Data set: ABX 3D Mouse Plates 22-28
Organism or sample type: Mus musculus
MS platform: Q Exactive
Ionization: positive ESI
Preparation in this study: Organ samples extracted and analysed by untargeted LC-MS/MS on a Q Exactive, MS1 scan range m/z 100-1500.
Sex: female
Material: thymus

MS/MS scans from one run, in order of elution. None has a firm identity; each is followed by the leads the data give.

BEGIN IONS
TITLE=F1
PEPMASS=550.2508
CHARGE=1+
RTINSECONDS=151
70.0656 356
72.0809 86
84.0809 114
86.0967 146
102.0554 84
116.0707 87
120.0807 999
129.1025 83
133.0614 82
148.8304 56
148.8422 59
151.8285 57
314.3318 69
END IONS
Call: C25H36N5O9+; most likely C25H35N5O9 as [M+H]+. No structure assigned. This scan alone may not settle the call.
Peak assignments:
m/z 70.0656 C4H8N+
m/z 72.0809 C4H10N+
m/z 84.0809 C5H10N+
m/z 86.0967 C5H12N+
m/z 102.0554 C4H8NO2+
m/z 116.0707 C5H10NO2+
m/z 120.0807 C8H10N+
m/z 129.1025 C6H13N2O+
m/z 133.0614 C4H9N2O3+

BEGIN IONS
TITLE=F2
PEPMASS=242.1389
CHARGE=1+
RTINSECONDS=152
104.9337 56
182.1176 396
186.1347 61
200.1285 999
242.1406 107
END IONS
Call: C12H20NO4+; most likely C12H19NO4 as [M+H]+. No structure assigned.
Peak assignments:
m/z 182.1176 C10H16NO2+ loss of C2H4O2
m/z 200.1285 C10H18NO3+ loss of C2H2O
m/z 242.1406 C12H20NO4+ (precursor)
Candidates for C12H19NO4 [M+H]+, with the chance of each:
CC(=O)OCC1OC2OC(C)=NC2C(C)C1C 0.23
CC(=O)OCC1CCN2CCC(OC(C)=O)C12 0.09
not listed 0.68

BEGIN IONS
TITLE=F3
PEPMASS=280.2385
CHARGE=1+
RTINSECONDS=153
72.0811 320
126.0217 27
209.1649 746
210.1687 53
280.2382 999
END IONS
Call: Tentative composition C16H30N3O+.
Peak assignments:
m/z 72.0811 C4H10N+
m/z 209.1649 C12H21N2O+ loss of C4H9N
m/z 280.2382 C16H30N3O+ (precursor)

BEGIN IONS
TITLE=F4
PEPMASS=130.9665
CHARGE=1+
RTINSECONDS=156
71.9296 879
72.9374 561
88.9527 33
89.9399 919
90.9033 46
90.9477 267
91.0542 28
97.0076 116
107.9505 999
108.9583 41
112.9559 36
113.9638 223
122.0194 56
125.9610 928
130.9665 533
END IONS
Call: Likely inorganic or metal-containing ion.

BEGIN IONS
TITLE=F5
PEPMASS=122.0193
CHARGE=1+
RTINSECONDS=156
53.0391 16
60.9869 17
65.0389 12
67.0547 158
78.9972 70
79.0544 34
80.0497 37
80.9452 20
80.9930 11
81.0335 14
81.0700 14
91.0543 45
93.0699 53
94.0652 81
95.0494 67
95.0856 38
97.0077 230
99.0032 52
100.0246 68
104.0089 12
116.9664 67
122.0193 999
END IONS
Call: No confident formula. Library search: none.

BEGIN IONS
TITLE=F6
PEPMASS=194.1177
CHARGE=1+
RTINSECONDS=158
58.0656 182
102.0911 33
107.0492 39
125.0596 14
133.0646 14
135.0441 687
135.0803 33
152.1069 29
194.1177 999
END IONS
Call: [M]+ of C11H16NO2; best candidate, uncertain: (4-carboxyphenyl)methyl-trimethylazanium, C[N+](C)(C)Cc1ccc(C(=O)O)cc1.
Peak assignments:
m/z 58.0656 C3H8N+
m/z 102.0911 C5H12NO+ loss of C6H4O
m/z 107.0492 C7H7O+ loss of C4H9NO
m/z 135.0441 C8H7O2+ loss of C3H9N
m/z 135.0803 C9H11O+ loss of C2H5NO
m/z 152.1069 C9H14NO+ loss of C2H2O
m/z 194.1177 C11H16NO2+ (precursor)
Candidates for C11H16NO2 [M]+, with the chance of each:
(4-carboxyphenyl)methyl-trimethylazanium, C[N+](C)(C)Cc1ccc(C(=O)O)cc1 0.56
(3-carboxyphenyl)methyl-trimethylazanium, C[N+](C)(C)Cc1cccc(C(=O)O)c1 0.06
not listed 0.38

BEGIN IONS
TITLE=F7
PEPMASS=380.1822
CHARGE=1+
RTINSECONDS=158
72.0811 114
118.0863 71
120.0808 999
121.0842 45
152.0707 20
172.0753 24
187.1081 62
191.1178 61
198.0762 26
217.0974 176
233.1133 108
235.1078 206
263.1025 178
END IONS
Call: [M+H]+ of C18H25N3O6; probably Phe-Asp-Val, CC(C)C(NC(=O)C(CC(=O)O)NC(=O)C(N)Cc1ccccc1)C(=O)O or a near isomer. Likely class: Carboxylic acids and derivatives.
Peak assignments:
m/z 72.0811 C4H10N+
m/z 118.0863 C5H12NO2+
m/z 120.0808 C8H10N+
m/z 187.1081 C8H15N2O3+
m/z 191.1178 C11H15N2O+
m/z 217.0974 C12H13N2O2+
m/z 233.1133 C9H17N2O5+
m/z 235.1078 C12H15N2O3+
m/z 263.1025 C13H15N2O4+
Candidates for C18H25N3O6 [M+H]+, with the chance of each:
Phe-Asp-Val, CC(C)C(NC(=O)C(CC(=O)O)NC(=O)C(N)Cc1ccccc1)C(=O)O 0.72
not listed 0.28

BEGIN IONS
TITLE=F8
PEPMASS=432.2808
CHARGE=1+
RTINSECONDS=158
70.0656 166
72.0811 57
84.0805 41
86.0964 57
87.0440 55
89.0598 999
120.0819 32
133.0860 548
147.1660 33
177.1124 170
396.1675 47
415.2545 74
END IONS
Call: Likely Nonaethylene glycol, OCCOCCOCCOCCOCCOCCOCCOCCOCCO (C18H38O10, [M+NH4]+). Likely class: Organooxygen compounds.
Peak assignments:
m/z 87.0440 C4H7O2+
m/z 89.0598 C4H9O2+ (*CCOCCO)
m/z 133.0860 C6H13O3+ (*CCOCCOCCO)
m/z 177.1124 C8H17O4+ (*CCOCCOCCOCCO)
m/z 415.2545 C18H39O10+ loss of NH3
Candidates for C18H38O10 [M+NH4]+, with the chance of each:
Nonaethylene glycol, OCCOCCOCCOCCOCCOCCOCCOCCOCCO 0.86
not listed 0.14

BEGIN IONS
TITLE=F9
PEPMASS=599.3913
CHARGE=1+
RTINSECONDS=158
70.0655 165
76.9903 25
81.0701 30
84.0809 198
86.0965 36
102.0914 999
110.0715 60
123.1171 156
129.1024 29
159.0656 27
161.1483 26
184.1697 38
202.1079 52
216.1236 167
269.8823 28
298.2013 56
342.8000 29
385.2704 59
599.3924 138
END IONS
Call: Small ions: 123.1171 C9H15+, 110.0715 C5H8N3+, 102.0914 C5H12NO+, 84.0809 C5H10N+, 70.0655 C4H8N+. Commonly read as 84.0809 (lysine or pipecolate immonium), 70.0655 (proline immonium), though other structures fit. Tentative formulas, best first: C31H55N2O9+ (score 0.25, explains 83%). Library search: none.

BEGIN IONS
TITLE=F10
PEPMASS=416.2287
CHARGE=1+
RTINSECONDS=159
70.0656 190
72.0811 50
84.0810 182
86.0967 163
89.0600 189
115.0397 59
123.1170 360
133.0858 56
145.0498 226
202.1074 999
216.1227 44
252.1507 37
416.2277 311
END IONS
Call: C20H34NO8+; most likely C20H33NO8 as [M+H]+. No structure assigned. This scan alone may not settle the call.
Peak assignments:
m/z 70.0656 C4H8N+
m/z 72.0811 C4H10N+
m/z 84.0810 C5H10N+
m/z 86.0967 C5H12N+
m/z 89.0600 C4H9O2+
m/z 115.0397 C5H7O3+
m/z 123.1170 C9H15+
m/z 133.0858 C6H13O3+
m/z 145.0498 C6H9O4+
m/z 202.1074 C9H16NO4+
m/z 216.1227 C10H18NO4+
m/z 416.2277 C20H34NO8+ (precursor)

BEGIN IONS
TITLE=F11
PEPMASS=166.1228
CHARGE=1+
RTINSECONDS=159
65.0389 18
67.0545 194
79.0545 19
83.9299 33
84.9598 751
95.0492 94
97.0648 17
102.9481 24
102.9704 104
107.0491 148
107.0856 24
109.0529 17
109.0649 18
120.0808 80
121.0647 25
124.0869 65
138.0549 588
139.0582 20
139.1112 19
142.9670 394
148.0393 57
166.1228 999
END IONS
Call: Tentative composition C10H16NO+. This spectrum alone may not be enough to confirm it. Some main peaks are unassigned, so the spectrum may be mixed.

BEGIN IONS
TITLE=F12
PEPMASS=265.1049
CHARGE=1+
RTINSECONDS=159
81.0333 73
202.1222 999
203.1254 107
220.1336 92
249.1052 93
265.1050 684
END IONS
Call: Tentative composition C12H18NaO5+. Possibly formed in the source.

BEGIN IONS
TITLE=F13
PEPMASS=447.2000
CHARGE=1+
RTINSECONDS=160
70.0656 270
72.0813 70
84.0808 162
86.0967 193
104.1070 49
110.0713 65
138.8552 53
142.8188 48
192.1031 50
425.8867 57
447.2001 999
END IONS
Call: Small ions: 110.0713 C5H8N3+, 104.1070 C5H14NO+, 86.0967 C5H12N+, 84.0808 C5H10N+, 72.0813 C4H10N+, 70.0656 C4H8N+. Commonly read as 110.0713 (histidine immonium), 104.1070 (choline), 86.0967 (leucine or isoleucine immonium), though other structures fit. No confident formula. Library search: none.

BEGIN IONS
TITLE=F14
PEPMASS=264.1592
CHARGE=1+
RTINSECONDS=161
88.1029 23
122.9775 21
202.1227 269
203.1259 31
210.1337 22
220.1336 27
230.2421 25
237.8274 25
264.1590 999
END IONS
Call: The ion is C15H22NO3+. This scan alone may not settle the call.
Peak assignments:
m/z 202.1227 C13H16NO+ loss of C2H6O2
m/z 220.1336 C13H18NO2+ loss of C2H4O
m/z 264.1590 C15H22NO3+ (precursor)

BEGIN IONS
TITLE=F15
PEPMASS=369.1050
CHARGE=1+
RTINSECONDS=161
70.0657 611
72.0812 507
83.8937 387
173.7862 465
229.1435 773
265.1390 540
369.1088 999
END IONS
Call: Tentative composition C17H18N2NaO6+. This ion alone may not settle the call.

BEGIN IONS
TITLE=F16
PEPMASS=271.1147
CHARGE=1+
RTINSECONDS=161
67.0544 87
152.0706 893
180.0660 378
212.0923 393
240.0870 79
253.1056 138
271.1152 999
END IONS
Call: Likely inorganic or metal-containing ion. This scan alone may not settle the call.

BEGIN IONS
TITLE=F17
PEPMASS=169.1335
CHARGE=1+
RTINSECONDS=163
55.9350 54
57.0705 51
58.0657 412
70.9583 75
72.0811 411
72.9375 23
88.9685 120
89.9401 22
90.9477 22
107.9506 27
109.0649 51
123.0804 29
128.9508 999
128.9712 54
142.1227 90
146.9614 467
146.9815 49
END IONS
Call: Tentative composition C9H17N2O+. This ion alone may not settle the call. Some main peaks are unassigned, so the spectrum may be mixed.

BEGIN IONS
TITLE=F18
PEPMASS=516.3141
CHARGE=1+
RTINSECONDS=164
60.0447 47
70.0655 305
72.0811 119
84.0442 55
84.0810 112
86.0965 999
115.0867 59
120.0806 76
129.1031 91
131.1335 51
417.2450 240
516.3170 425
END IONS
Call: C22H42N7O7+; most likely C22H41N7O7 as [M+H]+. No structure assigned. This scan alone may not settle the call.
Peak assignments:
m/z 60.0447 C2H6NO+
m/z 70.0655 C4H8N+
m/z 72.0811 C4H10N+
m/z 84.0442 C4H6NO+
m/z 84.0810 C5H10N+
m/z 86.0965 C5H12N+
m/z 115.0867 C5H11N2O+
m/z 120.0806 C8H10N+
m/z 129.1031 C6H13N2O+
m/z 417.2450 C17H33N6O6+ loss of C5H9NO
m/z 516.3170 C22H42N7O7+ (precursor)

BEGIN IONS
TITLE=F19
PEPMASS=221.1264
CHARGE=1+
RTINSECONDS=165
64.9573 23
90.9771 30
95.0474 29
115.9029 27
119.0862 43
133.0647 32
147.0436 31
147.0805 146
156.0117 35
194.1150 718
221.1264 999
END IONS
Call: Tentative composition C10H18N2NaO2+.
Peak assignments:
m/z 95.0474 C4H8NaO+
m/z 119.0862 C9H11+
m/z 133.0647 C9H9O+ loss of CH9N2NaO
m/z 147.0805 C10H11O+ loss of H7N2NaO
m/z 194.1150 C9H17NNaO2+ loss of HCN
m/z 221.1264 C10H18N2NaO2+ (precursor)

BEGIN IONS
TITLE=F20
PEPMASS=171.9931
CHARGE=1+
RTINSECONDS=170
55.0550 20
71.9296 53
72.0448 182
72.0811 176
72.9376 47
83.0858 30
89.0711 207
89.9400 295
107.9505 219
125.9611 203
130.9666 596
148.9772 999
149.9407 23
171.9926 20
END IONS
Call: Likely inorganic or metal-containing ion.

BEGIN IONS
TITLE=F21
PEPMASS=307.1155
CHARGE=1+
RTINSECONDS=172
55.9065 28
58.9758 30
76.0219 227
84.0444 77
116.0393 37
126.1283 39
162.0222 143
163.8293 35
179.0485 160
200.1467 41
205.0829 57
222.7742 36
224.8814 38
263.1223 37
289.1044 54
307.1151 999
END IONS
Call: Tentative composition C14H20NaO6+. This scan alone may not settle the call.

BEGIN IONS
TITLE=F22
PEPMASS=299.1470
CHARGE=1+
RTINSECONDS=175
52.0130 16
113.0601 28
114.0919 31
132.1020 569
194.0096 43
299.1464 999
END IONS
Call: Small ions: 132.1020 C6H14NO2+, 114.0919 C6H12NO+. No confident formula. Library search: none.
